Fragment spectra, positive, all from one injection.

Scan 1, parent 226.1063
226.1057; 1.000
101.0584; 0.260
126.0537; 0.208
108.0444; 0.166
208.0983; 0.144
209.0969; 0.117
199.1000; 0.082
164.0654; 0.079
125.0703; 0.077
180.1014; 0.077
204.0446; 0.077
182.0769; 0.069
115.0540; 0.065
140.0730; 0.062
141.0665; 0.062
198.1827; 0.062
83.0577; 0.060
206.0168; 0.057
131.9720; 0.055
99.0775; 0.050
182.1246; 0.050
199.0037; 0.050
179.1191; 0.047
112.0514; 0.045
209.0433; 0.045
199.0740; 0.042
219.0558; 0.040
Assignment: Ion C11H16NO4+, likely [M+H]+ of C11H15NO4; structure open. Retention 0.5 min.

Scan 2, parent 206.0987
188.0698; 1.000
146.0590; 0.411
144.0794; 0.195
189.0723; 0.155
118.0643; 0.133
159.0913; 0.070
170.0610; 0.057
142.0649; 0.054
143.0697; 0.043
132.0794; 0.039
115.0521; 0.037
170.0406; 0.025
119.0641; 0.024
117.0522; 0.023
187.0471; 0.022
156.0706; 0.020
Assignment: Small ions: 144.0794 C10H10N+, 118.0643 C8H8N+. Retention 1.5 min.

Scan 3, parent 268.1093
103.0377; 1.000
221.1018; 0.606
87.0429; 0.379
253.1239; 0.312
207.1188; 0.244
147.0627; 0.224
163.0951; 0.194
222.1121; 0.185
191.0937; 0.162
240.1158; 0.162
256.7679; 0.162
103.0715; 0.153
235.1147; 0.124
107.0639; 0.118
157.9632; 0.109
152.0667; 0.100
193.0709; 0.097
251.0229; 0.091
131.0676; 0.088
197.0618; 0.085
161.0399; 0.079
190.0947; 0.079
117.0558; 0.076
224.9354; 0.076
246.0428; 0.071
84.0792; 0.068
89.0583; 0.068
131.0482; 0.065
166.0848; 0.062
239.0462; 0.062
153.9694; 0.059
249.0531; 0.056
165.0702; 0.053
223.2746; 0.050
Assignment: Small ions: 89.0583 C4H9O2+, 87.0429 C4H7O2+, 84.0792 C5H10N+. Retention 1.8 min.

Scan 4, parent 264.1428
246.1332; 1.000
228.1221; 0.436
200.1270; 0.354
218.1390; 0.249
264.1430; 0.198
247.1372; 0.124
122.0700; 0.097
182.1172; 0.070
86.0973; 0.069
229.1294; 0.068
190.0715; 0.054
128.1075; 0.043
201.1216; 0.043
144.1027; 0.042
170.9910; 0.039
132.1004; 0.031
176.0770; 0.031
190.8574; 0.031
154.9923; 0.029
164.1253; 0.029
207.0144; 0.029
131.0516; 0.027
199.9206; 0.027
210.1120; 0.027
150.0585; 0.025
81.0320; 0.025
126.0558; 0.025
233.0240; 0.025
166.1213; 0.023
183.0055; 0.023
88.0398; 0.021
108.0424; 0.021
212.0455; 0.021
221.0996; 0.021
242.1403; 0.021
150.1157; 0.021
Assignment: Ion C11H22NO6+, likely [M+H]+ of C11H21NO6; structure open. Likely class: Carboxylic acids and derivatives. A better scan would help confirm this. (p = 0.92). Retention 0.5 min.
Annotated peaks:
  264.1430 C11H22NO6+ (precursor)
  246.1332 C11H20NO5+ loss of H2O
  228.1221 C11H18NO4+ loss of 2 H2O
  200.1270 C10H18NO3+ loss of CH2O2 + H2O
  182.1172 C10H16NO2+ loss of CH6O4
Structure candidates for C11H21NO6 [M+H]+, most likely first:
  CC(C)CC(NCC(=O)C(O)C(O)CO)C(=O)O 17%
  CC(C)CC(NCC1(O)OCC(O)C1O)C(=O)O (in silico) 5%
  not listed 78%

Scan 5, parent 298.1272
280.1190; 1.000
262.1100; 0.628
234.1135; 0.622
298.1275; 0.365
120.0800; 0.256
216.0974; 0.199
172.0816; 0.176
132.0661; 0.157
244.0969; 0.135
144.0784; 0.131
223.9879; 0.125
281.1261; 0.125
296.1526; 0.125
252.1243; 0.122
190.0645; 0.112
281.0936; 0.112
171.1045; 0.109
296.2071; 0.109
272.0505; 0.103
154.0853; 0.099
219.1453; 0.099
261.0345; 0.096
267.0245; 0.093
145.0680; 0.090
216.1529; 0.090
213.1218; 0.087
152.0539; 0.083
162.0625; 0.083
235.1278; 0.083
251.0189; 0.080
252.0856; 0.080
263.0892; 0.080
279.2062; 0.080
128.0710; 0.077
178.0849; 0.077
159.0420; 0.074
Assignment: Ion C14H20NO6+, likely [M+H]+ of C14H19NO6; structure open. Retention 0.8 min.

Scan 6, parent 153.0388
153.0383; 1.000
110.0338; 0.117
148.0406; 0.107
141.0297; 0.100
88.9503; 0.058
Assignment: Best ion formula, uncertain: C5H5N4O2+. A better scan would help confirm this. Retention 0.6 min.

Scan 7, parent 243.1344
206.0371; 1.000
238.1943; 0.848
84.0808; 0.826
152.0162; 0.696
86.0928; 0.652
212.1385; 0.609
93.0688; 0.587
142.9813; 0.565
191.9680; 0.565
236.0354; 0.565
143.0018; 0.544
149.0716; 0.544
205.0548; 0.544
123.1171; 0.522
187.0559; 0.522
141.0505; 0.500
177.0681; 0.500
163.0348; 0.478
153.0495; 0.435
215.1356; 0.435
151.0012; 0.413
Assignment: Best ion formula, uncertain: C11H19N2O4+. A better scan would help confirm this. Retention 0.9 min.

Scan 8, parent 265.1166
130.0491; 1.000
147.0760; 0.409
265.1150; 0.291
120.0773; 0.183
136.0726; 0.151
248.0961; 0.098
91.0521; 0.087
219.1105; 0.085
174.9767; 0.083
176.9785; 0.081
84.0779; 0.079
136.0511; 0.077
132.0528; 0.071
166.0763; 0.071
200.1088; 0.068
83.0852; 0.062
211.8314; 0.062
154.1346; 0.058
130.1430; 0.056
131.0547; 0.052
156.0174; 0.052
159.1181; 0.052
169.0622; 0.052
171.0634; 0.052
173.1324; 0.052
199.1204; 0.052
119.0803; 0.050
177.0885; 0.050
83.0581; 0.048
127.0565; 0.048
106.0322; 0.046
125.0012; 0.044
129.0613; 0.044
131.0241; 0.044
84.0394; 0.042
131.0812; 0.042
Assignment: Tentatively Phenylacetylglutamine, NC(=O)CCC(NC(=O)Cc1ccccc1)C(=O)O (C13H16N2O4, [M+H]+). Likely class: Carboxylic acids and derivatives. (p = 0.56). Retention 2.1 min.
Annotated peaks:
  265.1150 C13H17N2O4+ (precursor)
  219.1105 C12H15N2O2+ loss of CH2O2
  177.0885 C11H13O2+ loss of C2H4N2O2
  171.0634 C8H11O4+ loss of C5H6N2
  169.0622 C12H9O+ loss of CH8N2O3
  147.0760 C5H11N2O3+
  131.0812 C5H11N2O2+
  130.0491 C5H8NO3+
  119.0803 C4H11N2O2+
  83.0852 C6H11+
Structure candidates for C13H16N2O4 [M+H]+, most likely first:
  Phenylacetylglutamine, NC(=O)CCC(NC(=O)Cc1ccccc1)C(=O)O 56%
  not listed 44%

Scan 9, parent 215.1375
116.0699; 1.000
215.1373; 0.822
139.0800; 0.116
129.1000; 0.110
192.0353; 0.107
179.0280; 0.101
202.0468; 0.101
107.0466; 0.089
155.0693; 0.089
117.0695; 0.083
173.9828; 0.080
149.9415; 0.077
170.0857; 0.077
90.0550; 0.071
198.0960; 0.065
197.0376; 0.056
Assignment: Ion C10H19N2O3+, likely [M+H]+ of C10H18N2O3; structure open. A better scan would help confirm this. (p = 0.85). Retention 0.7 min.
Annotated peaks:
  215.1373 C10H19N2O3+ (precursor)
  155.0693 C8H11O3+ loss of C2H8N2
  129.1000 C6H13N2O+ loss of C4H6O2
  117.0695 C9H9+ loss of CH10N2O3
  116.0699 C5H10NO2+ loss of C5H9NO
  90.0550 C3H8NO2+
Structure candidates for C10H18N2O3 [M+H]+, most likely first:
  Valylproline, CC(C)C(N)C(=O)N1CCCC1C(=O)O 23%
  not listed 77%

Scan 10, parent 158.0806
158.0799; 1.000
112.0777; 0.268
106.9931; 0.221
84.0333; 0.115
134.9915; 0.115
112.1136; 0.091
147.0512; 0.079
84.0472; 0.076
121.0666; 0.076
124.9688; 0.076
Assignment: Best ion formula, uncertain: C7H12NO3+. Retention 0.7 min.

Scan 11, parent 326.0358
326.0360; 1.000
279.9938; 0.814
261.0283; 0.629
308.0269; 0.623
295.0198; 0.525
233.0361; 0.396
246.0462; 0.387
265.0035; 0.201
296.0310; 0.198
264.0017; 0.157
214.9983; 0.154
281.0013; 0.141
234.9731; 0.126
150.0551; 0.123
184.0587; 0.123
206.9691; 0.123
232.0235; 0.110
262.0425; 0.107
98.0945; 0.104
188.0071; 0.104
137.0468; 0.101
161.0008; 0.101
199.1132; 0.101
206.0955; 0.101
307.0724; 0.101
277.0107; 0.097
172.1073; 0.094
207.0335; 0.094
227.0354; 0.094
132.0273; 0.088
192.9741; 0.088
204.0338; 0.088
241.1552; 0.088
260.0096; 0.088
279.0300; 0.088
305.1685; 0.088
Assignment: [M+H]+ of C11H11N5O3S2, probably Urothion, CSc1c(C(O)CO)sc2nc3nc(N)[nH]c(=O)c3nc12. Retention 2.1 min.

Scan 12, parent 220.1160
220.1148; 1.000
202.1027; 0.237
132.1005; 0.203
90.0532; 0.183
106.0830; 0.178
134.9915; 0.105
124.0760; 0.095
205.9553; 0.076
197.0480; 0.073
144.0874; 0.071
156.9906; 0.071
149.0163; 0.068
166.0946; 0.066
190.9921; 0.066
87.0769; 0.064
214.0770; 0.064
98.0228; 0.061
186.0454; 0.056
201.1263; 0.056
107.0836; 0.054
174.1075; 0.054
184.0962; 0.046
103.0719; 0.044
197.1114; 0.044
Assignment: Ion C9H18NO5+, likely [M+H]+ of C9H17NO5; structure open. Retention 0.9 min.

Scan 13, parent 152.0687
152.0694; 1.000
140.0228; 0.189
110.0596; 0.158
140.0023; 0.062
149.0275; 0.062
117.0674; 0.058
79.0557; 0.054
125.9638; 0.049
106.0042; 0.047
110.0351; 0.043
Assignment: Best ion formula, uncertain: C8H10NO2+. A better scan would help confirm this. Retention 1.0 min.

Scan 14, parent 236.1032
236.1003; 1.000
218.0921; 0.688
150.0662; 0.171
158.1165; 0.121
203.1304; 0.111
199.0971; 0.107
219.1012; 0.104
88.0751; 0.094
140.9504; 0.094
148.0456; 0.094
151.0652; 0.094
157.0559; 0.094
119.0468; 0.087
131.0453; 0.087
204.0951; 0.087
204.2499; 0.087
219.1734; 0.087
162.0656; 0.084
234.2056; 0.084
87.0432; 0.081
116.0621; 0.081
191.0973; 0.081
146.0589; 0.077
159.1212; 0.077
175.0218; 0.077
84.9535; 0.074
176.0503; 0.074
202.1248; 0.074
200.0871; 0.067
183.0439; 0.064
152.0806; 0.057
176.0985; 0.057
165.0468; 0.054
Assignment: Best ion formula, uncertain: C11H14N3O3+. A better scan would help confirm this. Retention 1.9 min.

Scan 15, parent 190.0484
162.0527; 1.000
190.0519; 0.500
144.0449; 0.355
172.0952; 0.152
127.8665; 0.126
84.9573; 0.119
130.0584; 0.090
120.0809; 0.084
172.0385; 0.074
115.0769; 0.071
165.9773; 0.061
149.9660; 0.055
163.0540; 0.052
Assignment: Mass differences fit CO to 162.0527. Retention 1.9 min.

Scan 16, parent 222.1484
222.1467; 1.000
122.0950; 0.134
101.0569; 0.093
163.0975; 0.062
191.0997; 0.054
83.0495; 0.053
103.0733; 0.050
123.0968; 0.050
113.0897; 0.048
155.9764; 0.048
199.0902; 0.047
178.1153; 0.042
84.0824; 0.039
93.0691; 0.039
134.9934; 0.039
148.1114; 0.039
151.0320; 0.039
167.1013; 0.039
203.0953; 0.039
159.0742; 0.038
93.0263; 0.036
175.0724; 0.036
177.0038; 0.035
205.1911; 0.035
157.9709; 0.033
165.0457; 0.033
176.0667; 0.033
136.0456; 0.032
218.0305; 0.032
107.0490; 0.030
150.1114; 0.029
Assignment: Best ion formula, uncertain: C13H20NO2+. Retention 2.0 min.

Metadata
Sample origin: Homo sapiens
MS platform: maXis impact HD
This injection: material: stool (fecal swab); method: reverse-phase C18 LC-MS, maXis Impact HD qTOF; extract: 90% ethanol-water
Study: American Gut Phase 1 - Metabolomics
Tags: human, stool, fecal, metabolome
